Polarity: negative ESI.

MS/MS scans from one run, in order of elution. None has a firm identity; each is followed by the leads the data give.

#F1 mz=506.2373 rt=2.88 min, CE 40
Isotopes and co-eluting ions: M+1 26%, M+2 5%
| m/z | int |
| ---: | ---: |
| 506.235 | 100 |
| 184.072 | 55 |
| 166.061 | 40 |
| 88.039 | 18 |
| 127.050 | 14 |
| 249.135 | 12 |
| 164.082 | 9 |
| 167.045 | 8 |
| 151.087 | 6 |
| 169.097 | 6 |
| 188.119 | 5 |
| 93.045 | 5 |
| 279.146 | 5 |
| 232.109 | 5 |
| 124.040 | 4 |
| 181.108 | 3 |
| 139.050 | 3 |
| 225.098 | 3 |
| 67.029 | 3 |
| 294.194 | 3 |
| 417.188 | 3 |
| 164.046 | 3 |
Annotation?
Ion C22H32N7O7-, likely [M-H]- of C22H33N7O7; structure open.
Peaks: 506.235: precursor; 294.194: C19H24N3-; 225.098: C9H13N4O3-; 188.119: C11H14N3-; 184.072: C7H10N3O3-; 181.108: C8H13N4O-; 169.097: C8H13N2O2-; 167.045: C7H7N2O3-; 166.061: C7H8N3O2-; 164.082: C8H10N3O-; 164.046: C7H6N3O2-; 151.087: C8H11N2O-; 139.050: C6H7N2O2-; 127.050: C5H7N2O2-; 124.040: C6H6NO2-; 93.045: C5H5N2-; 88.039: C3H6NO2-; 67.029: C3H3N2-

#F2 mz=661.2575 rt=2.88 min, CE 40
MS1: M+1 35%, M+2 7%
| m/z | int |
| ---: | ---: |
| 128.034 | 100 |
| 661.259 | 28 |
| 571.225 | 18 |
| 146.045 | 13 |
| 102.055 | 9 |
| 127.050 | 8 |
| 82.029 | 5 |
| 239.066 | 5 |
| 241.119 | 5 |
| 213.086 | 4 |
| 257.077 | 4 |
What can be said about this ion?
Low-mass fragments fit 128.034 C5H6NO3-, 102.055 C4H8NO2-. Candidate ion formulas, none certain: C32H41N2O13- 0.11; C39H37N2O8- 0.10.

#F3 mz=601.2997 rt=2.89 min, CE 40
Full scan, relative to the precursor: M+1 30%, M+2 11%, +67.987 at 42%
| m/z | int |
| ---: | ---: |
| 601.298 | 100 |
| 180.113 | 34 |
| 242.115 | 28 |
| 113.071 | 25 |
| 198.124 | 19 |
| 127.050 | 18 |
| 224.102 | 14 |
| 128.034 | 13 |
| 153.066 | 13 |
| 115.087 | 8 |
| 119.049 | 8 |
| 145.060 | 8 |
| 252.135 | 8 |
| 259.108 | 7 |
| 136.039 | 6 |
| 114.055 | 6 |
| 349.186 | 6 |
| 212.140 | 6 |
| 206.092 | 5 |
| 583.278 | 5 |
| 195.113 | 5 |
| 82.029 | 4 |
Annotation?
Ion C29H41N6O8-, likely [M-H]- of C29H42N6O8; structure open.
Possible structures for C29H42N6O8 [M-H]- (probability): CC(C)C(N)C(=O)N1CCCC1C(=O)NC(Cc1ccc(O)cc1)C(=O)N1CCCC1C(=O)NC(CCC(N)=O)C(=O)O (0.38); not listed (0.62)
Peaks: 601.298: precursor; 224.102: C10H14N3O3-; 206.092: C10H12N3O2-; 198.124: C9H16N3O2-; 195.113: C10H15N2O2-; 180.113: C9H14N3O-; 153.066: C7H9N2O2-; 145.060: C5H9N2O3-; 136.039: C7H6NO2-; 128.034: C5H6NO3-; 127.050: C5H7N2O2-; 119.049: C8H7O-; 115.087: C5H11N2O-; 114.055: C5H8NO2-; 113.071: C5H9N2O-; 82.029: C4H4NO-

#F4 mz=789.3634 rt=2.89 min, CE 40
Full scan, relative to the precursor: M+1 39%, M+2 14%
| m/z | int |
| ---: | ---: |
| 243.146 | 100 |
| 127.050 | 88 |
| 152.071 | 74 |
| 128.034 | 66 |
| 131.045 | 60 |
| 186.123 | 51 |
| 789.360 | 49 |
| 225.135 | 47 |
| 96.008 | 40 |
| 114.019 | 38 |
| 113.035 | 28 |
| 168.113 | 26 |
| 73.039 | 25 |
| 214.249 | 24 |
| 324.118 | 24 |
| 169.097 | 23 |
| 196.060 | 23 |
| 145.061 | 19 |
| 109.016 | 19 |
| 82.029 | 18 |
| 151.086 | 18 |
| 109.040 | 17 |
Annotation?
Low-mass fragments fit 128.034 C5H6NO3-, 114.019 C4H4NO3-, 96.008 C4H2NO2-, 82.029 C4H4NO-, 73.039 C2H5N2O-.

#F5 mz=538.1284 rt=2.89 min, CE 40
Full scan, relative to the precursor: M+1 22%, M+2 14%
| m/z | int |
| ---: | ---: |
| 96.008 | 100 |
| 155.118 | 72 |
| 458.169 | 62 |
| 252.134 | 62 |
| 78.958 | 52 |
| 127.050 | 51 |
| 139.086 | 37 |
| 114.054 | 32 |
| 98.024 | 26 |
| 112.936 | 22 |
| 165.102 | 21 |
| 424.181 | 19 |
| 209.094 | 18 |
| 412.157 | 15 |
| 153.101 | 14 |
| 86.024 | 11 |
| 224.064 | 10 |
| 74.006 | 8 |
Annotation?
Losses from the precursor: SO3 to 458.169. Low-mass fragments fit 155.118 C8H15N2O-, 86.024 C3H4NO2-. Candidate ion formulas, none certain: C18H28N5O10S2- 0.17.

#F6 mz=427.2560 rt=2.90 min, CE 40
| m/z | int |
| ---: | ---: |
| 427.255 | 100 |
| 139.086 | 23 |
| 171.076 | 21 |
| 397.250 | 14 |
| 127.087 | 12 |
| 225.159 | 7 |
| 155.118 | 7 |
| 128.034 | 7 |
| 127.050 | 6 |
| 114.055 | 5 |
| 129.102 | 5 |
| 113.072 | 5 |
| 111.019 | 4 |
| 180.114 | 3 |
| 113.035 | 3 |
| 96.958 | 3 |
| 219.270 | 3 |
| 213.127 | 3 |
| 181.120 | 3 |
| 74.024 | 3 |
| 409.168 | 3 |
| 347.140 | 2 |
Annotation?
Low-mass fragments fit 128.034 C5H6NO3-, 113.072 C5H9N2O-, 74.024 C2H4NO2-. The spectrum may be mixed.

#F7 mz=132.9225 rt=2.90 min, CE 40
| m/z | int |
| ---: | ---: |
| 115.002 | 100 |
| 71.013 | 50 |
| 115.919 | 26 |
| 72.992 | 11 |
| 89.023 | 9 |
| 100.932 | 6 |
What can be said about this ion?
No confident match or formula. The spectrum may be mixed.

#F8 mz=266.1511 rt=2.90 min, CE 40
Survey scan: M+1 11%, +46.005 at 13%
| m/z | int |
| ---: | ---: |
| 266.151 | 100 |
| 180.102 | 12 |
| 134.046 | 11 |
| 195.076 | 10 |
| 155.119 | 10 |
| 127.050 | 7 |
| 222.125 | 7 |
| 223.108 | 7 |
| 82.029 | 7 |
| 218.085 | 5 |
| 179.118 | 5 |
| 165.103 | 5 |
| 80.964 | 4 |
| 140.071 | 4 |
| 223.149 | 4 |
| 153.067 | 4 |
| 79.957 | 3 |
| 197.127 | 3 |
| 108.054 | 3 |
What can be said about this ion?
Candidate ion formulas, none certain: C13H20N3O3- 0.80. Top candidate: [M-H]- of C13H21N3O3. If C13H20N3O3-: main product ions: 223.108 C11H15N2O3-, 197.127 C10H17N2O2-, 195.076 C9H11N2O3-, 180.102 C10H14NO2-, 179.118 C10H15N2O-, 155.119 C8H15N2O-, 140.071 C7H10NO2-, 127.050 C5H7N2O2-, 108.054 C5H6N3-, 82.029 C4H4NO-.

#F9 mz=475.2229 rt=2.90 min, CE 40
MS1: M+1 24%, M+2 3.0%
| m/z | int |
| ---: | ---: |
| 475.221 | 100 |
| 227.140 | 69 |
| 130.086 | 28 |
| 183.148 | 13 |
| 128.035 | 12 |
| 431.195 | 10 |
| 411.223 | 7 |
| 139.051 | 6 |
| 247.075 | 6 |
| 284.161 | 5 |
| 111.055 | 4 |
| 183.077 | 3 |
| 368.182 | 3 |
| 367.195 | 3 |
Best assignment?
Low-mass fragments fit 128.035 C5H6NO3-, 111.055 C5H7N2O-. Candidate ion formulas, none certain: C28H31N2O5- 0.17.

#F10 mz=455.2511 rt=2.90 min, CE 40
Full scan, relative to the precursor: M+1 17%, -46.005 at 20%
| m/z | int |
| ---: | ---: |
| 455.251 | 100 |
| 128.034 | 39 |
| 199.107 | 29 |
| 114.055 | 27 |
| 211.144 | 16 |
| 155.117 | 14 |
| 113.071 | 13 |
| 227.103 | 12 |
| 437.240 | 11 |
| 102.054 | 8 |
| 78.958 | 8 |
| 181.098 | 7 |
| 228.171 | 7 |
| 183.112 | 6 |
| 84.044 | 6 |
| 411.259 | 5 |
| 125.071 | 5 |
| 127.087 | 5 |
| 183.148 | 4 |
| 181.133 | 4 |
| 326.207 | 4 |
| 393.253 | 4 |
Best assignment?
Losses from the precursor: H2O to 437.240, CO2 to 411.259, C5H7NO3 to 326.207. Low-mass fragments fit 128.034 C5H6NO3-, 127.087 C6H11N2O-, 114.055 C5H8NO2-, 113.071 C5H9N2O-, 102.054 C4H8NO2-. Candidate ion formulas, none certain: C21H35N4O7- 0.45.

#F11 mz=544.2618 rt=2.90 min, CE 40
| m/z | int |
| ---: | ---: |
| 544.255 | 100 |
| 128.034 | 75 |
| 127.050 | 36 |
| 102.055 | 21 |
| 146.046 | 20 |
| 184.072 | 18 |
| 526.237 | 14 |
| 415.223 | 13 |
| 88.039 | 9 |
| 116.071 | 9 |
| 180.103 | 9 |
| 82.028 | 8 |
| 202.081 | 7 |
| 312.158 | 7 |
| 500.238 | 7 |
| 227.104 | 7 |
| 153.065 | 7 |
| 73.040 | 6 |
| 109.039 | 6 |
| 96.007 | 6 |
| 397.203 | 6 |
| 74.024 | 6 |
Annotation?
Low-mass fragments fit 128.034 C5H6NO3-, 116.071 C5H10NO2-, 102.055 C4H8NO2-, 88.039 C3H6NO2-, 74.024 C2H4NO2-, 73.040 C2H5N2O-. The spectrum may be mixed.

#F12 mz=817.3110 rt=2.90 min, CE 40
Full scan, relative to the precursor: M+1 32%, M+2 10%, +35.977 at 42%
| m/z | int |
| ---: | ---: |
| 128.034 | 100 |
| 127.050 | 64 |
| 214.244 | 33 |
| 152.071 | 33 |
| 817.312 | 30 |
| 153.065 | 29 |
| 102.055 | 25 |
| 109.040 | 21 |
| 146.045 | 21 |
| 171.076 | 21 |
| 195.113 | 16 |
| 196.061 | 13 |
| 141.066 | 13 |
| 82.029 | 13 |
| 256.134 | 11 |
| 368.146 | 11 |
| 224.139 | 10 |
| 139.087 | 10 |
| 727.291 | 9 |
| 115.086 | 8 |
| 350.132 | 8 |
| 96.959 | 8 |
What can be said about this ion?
Low-mass fragments fit 139.087 C7H11N2O-, 128.034 C5H6NO3-, 115.086 C5H11N2O-, 102.055 C4H8NO2-, 82.029 C4H4NO-.

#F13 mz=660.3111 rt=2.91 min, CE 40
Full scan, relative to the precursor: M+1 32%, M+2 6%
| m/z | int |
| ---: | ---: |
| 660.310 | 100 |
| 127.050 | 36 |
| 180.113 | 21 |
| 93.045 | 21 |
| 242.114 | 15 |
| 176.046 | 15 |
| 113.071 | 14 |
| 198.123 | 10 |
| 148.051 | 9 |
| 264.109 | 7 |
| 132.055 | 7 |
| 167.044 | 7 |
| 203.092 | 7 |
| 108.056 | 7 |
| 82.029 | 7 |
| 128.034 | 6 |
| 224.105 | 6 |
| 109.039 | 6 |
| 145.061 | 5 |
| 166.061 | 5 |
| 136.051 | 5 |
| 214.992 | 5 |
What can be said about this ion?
Low-mass fragments fit 128.034 C5H6NO3-, 113.071 C5H9N2O-, 109.039 C5H5N2O-.

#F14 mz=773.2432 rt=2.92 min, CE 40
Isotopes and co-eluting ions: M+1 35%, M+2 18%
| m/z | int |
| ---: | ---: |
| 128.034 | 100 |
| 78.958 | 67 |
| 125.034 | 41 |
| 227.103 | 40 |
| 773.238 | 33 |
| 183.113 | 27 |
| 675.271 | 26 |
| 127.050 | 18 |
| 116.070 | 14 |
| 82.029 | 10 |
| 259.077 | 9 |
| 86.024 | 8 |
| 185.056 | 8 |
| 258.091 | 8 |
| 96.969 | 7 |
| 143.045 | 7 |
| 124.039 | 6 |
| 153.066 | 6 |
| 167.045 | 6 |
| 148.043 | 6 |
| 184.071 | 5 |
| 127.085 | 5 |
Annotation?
Low-mass fragments fit 128.034 C5H6NO3-, 116.070 C5H10NO2-, 86.024 C3H4NO2-.

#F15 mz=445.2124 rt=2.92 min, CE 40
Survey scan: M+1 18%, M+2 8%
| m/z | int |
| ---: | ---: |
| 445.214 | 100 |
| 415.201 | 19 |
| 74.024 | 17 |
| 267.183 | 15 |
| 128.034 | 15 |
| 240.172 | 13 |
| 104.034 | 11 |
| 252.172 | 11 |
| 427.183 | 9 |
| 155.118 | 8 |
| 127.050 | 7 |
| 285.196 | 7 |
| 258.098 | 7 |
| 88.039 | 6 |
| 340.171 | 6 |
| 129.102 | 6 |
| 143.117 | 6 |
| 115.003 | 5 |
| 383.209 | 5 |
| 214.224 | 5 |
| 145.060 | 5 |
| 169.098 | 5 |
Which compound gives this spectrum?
Losses from the precursor: CH2O to 415.201. Low-mass fragments fit 128.034 C5H6NO3-, 115.003 C4H3O4-, 104.034 C3H6NO3-, 88.039 C3H6NO2-, 74.024 C2H4NO2-. Often a marker: 74.024 (glycinate); isomers are possible. Candidate ion formulas, none certain: C27H29N2O4- 0.26; C19H33N4O6S- 0.14.

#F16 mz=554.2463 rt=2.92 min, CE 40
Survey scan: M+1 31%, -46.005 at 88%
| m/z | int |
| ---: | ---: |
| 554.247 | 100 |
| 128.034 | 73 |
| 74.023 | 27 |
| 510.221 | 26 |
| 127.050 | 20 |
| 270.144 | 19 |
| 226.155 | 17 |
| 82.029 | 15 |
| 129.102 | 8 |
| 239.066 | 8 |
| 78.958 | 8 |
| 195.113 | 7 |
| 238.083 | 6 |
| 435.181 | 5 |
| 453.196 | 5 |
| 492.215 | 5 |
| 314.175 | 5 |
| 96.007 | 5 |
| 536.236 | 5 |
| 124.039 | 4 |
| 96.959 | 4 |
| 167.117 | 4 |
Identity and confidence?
Low-mass fragments fit 82.029 C4H4NO-, 74.023 C2H4NO2-. Often a marker: 74.023 (glycinate); isomers are possible.

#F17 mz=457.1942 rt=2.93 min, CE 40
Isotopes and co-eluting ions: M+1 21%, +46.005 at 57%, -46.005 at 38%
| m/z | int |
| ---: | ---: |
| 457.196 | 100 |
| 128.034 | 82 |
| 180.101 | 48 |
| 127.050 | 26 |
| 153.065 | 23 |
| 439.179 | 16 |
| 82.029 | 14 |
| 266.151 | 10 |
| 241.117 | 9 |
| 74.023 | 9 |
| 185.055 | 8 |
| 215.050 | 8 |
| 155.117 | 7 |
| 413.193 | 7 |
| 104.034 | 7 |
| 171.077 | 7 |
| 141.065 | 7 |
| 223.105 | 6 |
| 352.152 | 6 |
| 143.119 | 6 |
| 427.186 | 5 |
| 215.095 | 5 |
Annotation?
Losses from the precursor: H2O to 439.179. Low-mass fragments fit 143.119 C7H15N2O-, 128.034 C5H6NO3-, 104.034 C3H6NO3-, 74.023 C2H4NO2-. Candidate ion formulas, none certain: C19H29N4O9- 0.11.

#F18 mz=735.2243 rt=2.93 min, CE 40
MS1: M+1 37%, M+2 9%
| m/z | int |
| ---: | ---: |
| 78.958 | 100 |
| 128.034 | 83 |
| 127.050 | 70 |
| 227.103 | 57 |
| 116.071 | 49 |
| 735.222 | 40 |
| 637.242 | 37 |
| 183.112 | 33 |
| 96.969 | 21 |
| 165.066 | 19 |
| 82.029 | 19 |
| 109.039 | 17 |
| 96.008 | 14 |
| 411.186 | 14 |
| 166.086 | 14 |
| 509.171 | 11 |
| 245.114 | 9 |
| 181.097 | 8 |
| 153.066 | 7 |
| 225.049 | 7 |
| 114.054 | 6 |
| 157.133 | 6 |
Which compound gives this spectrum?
Losses from the precursor: H3PO4 to 637.242. Low-mass fragments fit 128.034 C5H6NO3-, 116.071 C5H10NO2-, 82.029 C4H4NO-.

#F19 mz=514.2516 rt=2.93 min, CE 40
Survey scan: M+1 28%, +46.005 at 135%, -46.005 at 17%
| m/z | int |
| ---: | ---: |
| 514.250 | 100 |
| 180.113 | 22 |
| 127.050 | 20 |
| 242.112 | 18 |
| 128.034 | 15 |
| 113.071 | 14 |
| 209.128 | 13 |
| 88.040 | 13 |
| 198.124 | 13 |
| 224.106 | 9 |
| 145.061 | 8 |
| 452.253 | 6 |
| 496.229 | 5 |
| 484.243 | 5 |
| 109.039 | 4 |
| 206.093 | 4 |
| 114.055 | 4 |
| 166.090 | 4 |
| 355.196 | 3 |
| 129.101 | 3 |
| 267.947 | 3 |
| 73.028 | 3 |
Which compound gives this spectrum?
Low-mass fragments fit 128.034 C5H6NO3-, 109.039 C5H5N2O-, 88.040 C3H6NO2-, 73.028 C3H5O2-.

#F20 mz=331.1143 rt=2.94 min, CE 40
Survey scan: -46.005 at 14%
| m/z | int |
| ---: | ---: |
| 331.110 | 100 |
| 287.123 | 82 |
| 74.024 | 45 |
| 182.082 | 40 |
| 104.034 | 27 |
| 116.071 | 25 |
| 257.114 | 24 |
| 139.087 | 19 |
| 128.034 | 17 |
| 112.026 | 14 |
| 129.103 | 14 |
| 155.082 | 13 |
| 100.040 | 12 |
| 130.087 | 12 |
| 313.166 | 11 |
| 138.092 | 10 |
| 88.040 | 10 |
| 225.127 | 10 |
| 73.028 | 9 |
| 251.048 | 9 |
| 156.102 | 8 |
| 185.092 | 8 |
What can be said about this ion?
Losses from the precursor: CO2 to 287.123, C2H2O3 to 257.114, C6H8O6 to 155.082, C8H13NO5 to 128.034. Low-mass fragments fit 156.102 C8H14NO2-, 138.092 C8H12NO-, 129.103 C6H13N2O-, 128.034 C5H6NO3-, 116.071 C5H10NO2-, 104.034 C3H6NO3-, 100.040 C4H6NO2-, 88.040 C3H6NO2-, 74.024 C2H4NO2-, 73.028 C3H5O2-. Often a marker: 74.024 (glycinate); isomers are possible. Candidate ion formulas, none certain: C13H19N2O8- 0.45.

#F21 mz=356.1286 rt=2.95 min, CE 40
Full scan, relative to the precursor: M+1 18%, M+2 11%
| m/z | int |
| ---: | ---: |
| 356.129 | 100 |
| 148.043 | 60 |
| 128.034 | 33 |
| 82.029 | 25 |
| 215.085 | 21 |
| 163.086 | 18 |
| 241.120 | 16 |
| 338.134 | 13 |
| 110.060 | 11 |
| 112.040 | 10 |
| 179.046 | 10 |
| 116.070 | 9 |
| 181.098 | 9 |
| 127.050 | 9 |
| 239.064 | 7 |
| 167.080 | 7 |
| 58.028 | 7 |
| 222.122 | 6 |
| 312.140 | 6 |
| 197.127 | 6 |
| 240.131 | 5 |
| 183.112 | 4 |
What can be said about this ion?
Low-mass fragments fit 128.034 C5H6NO3-, 116.070 C5H10NO2-, 112.040 C5H6NO2-, 58.028 C2H4NO-. Candidate ion formulas, none certain: C15H22N3O5S- 0.37.

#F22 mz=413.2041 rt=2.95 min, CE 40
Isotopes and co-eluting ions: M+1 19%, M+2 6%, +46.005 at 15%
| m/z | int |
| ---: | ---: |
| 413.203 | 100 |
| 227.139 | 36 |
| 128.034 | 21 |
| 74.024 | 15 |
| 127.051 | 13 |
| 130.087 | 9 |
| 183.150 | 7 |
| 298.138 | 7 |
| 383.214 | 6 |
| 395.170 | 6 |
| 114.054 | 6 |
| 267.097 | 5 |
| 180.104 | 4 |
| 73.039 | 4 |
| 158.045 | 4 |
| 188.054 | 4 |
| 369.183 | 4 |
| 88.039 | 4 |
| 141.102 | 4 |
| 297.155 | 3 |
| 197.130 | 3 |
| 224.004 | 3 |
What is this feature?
Low-mass fragments fit 88.039 C3H6NO2-, 74.024 C2H4NO2-, 73.039 C2H5N2O-. Often a marker: 74.024 (glycinate); isomers are possible. Candidate ion formulas, none certain: C18H29N4O7- 0.16.
